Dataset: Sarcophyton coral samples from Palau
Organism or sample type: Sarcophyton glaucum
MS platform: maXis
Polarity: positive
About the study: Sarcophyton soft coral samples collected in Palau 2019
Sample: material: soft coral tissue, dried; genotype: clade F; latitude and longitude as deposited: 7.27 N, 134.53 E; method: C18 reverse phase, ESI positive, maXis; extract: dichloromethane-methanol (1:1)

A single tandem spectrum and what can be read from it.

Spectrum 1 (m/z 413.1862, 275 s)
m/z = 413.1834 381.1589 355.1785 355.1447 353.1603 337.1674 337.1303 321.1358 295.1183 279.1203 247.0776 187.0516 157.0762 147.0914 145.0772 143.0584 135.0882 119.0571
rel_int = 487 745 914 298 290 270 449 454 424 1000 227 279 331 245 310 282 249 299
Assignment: Neutral losses: CH4O to 381.1589. Low-mass fragments fit 157.0762 C10H9N2+. Formula: undetermined. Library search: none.
